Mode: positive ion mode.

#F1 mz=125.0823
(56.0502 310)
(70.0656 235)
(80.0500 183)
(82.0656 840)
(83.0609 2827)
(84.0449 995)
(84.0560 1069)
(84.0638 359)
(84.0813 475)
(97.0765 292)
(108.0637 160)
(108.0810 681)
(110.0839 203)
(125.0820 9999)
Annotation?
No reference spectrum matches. Formula: undetermined. Small ions: 108.0810 C7H10N+, 97.0765 C5H9N2+, 84.0813 C5H10N+, 84.0449 C4H6NO+, 83.0609 C4H7N2+, 82.0656 C5H8N+, 80.0500 C5H6N+, 70.0656 C4H8N+, 56.0502 C3H6N+. Elutes at 10.3 min.

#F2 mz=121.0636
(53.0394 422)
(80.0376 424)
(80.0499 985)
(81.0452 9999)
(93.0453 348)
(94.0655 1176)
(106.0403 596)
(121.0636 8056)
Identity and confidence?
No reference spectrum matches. Formula: undetermined. Small ions: 81.0452 C4H5N2+, 80.0499 C5H6N+. Elutes at 10.4 min.

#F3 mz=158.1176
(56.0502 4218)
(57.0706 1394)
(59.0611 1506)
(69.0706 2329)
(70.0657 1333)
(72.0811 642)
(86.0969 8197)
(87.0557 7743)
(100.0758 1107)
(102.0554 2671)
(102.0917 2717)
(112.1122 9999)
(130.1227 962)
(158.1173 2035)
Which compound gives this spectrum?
Ion C8H16NO2+, likely [M+H]+ of C8H15NO2; structure open. Elutes at 10.3 min.
Candidates for C8H15NO2 [M+H]+, with the chance of each: 2-(ethenylamino)-4-methylpentanoic acid, C=CNC(CC(C)C)C(=O)O (0.13) | 2-methyl-4-(2-methylpropyl)-1,3-oxazolidin-5-one, CC(C)CC1NC(C)OC1=O (0.04) | something else (0.83)
Fragment ions: 56.0502 = C3H6N+ (loss of C5H10O2) | 57.0706 = C4H9+ (loss of C4H7NO2) | 69.0706 = C5H9+ (loss of C3H7NO2) | 70.0657 = C4H8N+ (loss of C4H8O2) | 72.0811 = C4H10N+ (loss of C4H6O2) | 86.0969 = C5H12N+ (loss of C3H4O2) | 100.0758 = C5H10NO+ (loss of C3H6O) | 102.0554 = C4H8NO2+ (loss of C4H8) | 102.0917 = C5H12NO+ (loss of C3H4O) | 112.1122 = C7H14N+ (loss of CH2O2) | 130.1227 = C7H16NO+ (loss of CO) | 158.1173 = C8H16NO2+ (precursor)

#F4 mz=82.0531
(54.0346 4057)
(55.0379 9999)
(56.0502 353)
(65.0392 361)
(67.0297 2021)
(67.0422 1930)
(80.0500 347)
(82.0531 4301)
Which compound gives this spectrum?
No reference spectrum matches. Formula: undetermined. Small ions: 67.0297 C3H3N2+, 54.0346 C3H4N+. Elutes at 10.3 min.

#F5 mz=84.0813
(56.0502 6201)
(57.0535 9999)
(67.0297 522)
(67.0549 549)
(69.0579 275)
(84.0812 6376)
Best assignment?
Ion C5H10N+, likely [M+H]+ of C5H9N; structure open. Elutes at 10.4 min.

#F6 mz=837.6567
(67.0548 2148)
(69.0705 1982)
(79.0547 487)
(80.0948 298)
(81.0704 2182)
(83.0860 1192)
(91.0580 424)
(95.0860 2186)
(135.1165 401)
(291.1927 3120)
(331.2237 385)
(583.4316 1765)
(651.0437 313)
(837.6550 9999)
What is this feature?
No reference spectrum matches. Formula: undetermined. Small ions: 135.1165 C10H15+, 95.0860 C7H11+, 83.0860 C6H11+, 81.0704 C6H9+, 79.0547 C6H7+, 69.0705 C5H9+, 67.0548 C5H7+. Elutes at 10.3 min.

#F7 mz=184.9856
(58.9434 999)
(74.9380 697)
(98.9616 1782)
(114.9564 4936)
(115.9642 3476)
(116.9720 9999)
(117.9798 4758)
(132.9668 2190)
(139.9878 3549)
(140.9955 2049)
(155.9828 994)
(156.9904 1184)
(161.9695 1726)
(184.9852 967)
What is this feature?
Likely inorganic or metal-containing ion. Elutes at 10.3 min.

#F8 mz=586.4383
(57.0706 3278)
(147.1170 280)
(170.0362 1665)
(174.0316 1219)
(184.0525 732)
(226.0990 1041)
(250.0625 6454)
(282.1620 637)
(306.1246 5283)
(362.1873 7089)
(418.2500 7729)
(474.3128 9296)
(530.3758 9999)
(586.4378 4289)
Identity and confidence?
Ion C36H61NO3P+, likely [M+H]+ of C36H60NO3P; structure open. Elutes at 10.4 min.
Candidates for C36H60NO3P [M+H]+, with the chance of each: CCCCN(CCCC)P(=O)(Oc1ccc(C(C)(C)C)cc1C(C)(C)C)Oc1ccc(C(C)(C)C)cc1C(C)(C)C (in silico) (0.11) | CC(C)(C)c1cc(C(C)(C)C)c(OP(N)(=O)Oc2c(C(C)(C)C)cc(C(C)(C)C)cc2C(C)(C)C)c(C(C)(C)C)c1 (in silico) (0.03) | something else (0.86)
Fragment ions: 57.0706 = C4H9+ | 174.0316 = C6H9NO3P+ | 250.0625 = C12H13NO3P+ | 306.1246 = C16H21NO3P+ | 362.1873 = C20H29NO3P+ | 418.2500 = C24H37NO3P+ (loss of C12H24) | 474.3128 = C28H45NO3P+ (loss of C8H16) | 530.3758 = C32H53NO3P+ (loss of C4H8) | 586.4378 = C36H61NO3P+ (precursor)

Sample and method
Mass spectrometer: Q Exactive Plus
Preparation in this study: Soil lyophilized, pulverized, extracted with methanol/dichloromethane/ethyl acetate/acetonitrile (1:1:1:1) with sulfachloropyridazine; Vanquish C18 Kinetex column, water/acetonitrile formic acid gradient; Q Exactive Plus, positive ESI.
Material: backyard soil
Setting: city: Newalla
Method: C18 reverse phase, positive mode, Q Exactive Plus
State: OK
Extract: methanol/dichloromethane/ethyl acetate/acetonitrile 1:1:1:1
Study: Universtiy of Oklahoma USA soils 2019
Keywords: soil, citizen science
Accession: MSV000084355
